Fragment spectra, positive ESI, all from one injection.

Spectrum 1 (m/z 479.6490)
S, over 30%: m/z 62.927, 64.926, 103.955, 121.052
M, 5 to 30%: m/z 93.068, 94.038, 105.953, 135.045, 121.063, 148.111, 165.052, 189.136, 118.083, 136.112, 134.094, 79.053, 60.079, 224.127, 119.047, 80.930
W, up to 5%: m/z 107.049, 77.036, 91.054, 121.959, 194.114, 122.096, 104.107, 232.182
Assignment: Likely inorganic or metal-containing ion. A better scan would help confirm this. Estimated probability 0.78. RT 0.8 min.

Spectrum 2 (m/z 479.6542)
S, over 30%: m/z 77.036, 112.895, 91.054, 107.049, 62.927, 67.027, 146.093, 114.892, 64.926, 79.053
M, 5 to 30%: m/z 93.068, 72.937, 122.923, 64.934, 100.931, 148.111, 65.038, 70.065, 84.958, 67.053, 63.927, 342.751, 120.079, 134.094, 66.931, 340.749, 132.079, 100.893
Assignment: Likely inorganic or metal-containing ion. A better scan would help confirm this. Estimated probability 0.78. RT 0.8 min.

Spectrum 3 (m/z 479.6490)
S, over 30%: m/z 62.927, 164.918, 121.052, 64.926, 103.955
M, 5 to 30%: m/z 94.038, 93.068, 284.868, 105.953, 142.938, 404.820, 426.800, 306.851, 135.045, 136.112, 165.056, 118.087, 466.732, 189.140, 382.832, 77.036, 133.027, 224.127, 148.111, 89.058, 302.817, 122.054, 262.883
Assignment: Likely inorganic or metal-containing ion. A better scan would help confirm this. Estimated probability 0.78. RT 0.8 min.

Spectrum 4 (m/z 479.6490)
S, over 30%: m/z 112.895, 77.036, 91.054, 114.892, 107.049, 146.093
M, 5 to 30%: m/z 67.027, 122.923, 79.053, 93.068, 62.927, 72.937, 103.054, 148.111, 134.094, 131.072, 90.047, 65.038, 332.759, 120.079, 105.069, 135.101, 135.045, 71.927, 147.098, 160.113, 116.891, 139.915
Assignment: Likely inorganic or metal-containing ion. A better scan would help confirm this. Estimated probability 0.78. RT 0.8 min.

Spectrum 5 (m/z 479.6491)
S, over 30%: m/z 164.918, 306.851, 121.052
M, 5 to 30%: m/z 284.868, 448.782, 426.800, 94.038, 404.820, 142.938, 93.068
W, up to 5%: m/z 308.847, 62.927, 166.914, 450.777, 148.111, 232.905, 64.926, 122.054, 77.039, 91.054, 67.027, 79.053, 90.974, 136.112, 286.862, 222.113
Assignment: Likely inorganic or metal-containing ion. Estimated probability 0.80. RT 0.9 min.

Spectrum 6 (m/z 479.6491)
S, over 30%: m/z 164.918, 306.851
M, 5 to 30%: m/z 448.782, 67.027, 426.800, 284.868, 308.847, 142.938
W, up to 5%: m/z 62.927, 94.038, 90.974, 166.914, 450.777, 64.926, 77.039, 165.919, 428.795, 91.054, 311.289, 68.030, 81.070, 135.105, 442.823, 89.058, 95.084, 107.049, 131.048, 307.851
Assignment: Likely inorganic or metal-containing ion. Estimated probability 0.80. RT 0.9 min.

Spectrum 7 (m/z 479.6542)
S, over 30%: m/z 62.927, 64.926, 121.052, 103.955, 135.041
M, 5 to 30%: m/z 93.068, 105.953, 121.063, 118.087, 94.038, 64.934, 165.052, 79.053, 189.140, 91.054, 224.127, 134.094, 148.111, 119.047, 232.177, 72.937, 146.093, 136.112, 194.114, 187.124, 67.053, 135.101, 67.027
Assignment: Likely inorganic or metal-containing ion. A better scan would help confirm this. Estimated probability 0.78. RT 0.8 min.

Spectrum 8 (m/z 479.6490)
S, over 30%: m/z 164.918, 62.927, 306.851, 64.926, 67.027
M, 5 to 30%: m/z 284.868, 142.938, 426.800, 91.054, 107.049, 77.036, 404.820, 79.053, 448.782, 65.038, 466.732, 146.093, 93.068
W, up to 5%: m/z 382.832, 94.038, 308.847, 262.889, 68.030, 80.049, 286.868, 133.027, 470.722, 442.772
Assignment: Likely inorganic or metal-containing ion. A better scan would help confirm this. Estimated probability 0.78. RT 0.8 min.

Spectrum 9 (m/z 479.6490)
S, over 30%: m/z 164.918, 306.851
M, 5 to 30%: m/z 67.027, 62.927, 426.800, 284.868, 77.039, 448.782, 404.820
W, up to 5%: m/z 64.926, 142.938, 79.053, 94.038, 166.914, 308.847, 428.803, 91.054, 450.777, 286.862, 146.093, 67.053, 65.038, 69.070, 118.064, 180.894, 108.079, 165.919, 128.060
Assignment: Likely inorganic or metal-containing ion. Estimated probability 0.80. RT 0.9 min.

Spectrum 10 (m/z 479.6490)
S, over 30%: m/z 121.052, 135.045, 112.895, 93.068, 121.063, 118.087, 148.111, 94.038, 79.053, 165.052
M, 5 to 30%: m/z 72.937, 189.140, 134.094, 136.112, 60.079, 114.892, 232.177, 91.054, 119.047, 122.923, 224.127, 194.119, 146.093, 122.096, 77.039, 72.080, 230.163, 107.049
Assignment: Likely inorganic or metal-containing ion. A better scan would help confirm this. Estimated probability 0.78. RT 0.8 min.

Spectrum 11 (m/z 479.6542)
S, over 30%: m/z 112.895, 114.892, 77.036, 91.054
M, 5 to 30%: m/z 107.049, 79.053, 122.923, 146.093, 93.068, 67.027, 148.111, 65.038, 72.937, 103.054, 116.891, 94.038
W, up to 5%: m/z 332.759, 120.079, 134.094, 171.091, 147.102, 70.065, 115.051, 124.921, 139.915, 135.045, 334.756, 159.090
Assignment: Likely inorganic or metal-containing ion. A better scan would help confirm this. Estimated probability 0.78. RT 0.8 min.

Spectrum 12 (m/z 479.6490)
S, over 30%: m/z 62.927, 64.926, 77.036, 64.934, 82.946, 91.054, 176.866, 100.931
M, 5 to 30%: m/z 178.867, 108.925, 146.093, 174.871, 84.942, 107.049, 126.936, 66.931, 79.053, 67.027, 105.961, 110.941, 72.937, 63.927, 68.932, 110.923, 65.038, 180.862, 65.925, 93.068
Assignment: Likely inorganic or metal-containing ion. Estimated probability 0.80. RT 0.8 min.

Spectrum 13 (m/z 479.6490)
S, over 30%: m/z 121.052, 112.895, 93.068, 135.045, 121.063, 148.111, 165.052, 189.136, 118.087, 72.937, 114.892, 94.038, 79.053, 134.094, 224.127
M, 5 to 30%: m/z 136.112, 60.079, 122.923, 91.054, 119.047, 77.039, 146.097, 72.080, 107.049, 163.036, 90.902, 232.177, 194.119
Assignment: Likely inorganic or metal-containing ion. A better scan would help confirm this. Estimated probability 0.78. RT 0.8 min.

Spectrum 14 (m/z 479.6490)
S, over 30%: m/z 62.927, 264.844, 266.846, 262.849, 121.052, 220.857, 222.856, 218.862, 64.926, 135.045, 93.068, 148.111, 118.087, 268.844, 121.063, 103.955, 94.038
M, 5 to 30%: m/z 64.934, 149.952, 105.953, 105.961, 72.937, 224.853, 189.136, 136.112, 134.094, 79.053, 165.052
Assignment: Likely inorganic or metal-containing ion. A better scan would help confirm this. Estimated probability 0.78. RT 0.8 min.

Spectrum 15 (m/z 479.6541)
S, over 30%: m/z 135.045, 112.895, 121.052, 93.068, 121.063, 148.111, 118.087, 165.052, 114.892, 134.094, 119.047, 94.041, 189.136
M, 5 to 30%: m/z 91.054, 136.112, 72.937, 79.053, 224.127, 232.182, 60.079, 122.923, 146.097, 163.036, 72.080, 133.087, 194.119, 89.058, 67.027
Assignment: Likely inorganic or metal-containing ion. A better scan would help confirm this. Estimated probability 0.78. RT 0.8 min.

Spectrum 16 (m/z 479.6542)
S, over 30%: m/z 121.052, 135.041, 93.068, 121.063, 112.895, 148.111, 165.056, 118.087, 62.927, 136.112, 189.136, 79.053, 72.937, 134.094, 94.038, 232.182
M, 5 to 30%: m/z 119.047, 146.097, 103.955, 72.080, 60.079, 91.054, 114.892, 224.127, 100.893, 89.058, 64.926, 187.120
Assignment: Likely inorganic or metal-containing ion. A better scan would help confirm this. Estimated probability 0.78. RT 0.8 min.

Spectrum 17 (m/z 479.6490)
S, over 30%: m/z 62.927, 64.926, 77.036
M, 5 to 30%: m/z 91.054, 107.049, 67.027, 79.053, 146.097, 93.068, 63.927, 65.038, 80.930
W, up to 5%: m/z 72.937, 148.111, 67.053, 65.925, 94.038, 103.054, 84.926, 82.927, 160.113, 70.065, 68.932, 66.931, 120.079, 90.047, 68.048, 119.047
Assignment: Likely inorganic or metal-containing ion. A better scan would help confirm this. Estimated probability 0.78. RT 0.8 min.

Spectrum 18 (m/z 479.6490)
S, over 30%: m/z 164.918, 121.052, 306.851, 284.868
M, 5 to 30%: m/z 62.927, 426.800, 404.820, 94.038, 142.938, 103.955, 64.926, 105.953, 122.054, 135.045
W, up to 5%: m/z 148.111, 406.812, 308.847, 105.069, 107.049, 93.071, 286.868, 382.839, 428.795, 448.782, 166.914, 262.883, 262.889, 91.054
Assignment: Likely inorganic or metal-containing ion. Estimated probability 0.80. RT 0.9 min.

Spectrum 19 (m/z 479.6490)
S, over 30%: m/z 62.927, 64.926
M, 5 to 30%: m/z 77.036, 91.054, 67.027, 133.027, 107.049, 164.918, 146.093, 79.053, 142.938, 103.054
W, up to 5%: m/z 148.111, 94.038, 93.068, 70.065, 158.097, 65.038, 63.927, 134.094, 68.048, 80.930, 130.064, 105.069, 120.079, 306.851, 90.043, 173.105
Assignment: Likely inorganic or metal-containing ion. A better scan would help confirm this. Estimated probability 0.78. RT 0.8 min.

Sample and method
Sample metadata: run type: blank; method: in-house method, reversed-phase LC-HRMS
